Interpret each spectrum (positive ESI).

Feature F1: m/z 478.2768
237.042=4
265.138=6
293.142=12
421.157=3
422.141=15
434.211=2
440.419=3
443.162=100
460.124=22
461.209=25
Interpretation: Ion formula C26H40NO7+; adduct and structure open. A better scan would help confirm this. Much of the strong signal is not assigned to this ion. Retention time: 11.7 min.

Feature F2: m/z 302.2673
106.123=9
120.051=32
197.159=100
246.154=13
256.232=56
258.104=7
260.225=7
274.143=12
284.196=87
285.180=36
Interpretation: Best ion formula, uncertain: C17H36NO3+. Much of the strong signal is not assigned to this ion. Retention time: 11.7 min.

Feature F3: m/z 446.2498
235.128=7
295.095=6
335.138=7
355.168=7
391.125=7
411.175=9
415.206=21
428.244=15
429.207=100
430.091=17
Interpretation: Best ion formula, uncertain: C25H36NO6+. A better scan would help confirm this. Much of the strong signal is not assigned to this ion. Retention time: 11.8 min.

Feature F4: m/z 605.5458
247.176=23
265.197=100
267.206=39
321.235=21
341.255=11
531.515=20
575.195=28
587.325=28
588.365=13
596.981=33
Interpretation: Ion formula C39H73O4+; adduct and structure open. A better scan would help confirm this. Retention time: 11.8 min.

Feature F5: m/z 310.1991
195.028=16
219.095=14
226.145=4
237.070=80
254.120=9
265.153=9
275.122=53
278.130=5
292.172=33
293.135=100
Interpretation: Best ion formula, uncertain: C17H28NO4+. Much of the strong signal is not assigned to this ion. Retention time: 11.6 min.

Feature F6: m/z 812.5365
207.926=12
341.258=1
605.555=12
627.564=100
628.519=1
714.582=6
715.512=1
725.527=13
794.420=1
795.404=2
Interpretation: Best ion formula, uncertain: C44H79NO10P+. A better scan would help confirm this. Retention time: 12.0 min.

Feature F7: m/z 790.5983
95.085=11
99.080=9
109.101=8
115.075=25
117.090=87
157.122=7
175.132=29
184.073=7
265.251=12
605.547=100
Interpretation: By mass alone: 157.122 C9H17O2+, 117.090 C6H13O2+, 115.075 C6H11O2+, 109.101 C8H13+, 99.080 C6H11O+, 95.085 C7H11+. Retention time: 12.1 min.

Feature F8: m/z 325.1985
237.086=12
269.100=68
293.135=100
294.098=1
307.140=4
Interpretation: Best ion formula, uncertain: C18H29O5+. A better scan would help confirm this. Much of the strong signal is not assigned to this ion. Retention time: 11.8 min.

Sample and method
Sample origin: Homo sapiens
Mass spectrometer: LTQ Orbitrap Velos
Preparation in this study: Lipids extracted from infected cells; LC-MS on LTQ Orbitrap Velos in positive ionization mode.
Sample metadata: dose: MOI 5; time: 36 h post-infection; method: lipidomics, positive ionization, LTQ Orbitrap Velos; treatment: mock infection; strain: 2B4; material: cells
Dataset: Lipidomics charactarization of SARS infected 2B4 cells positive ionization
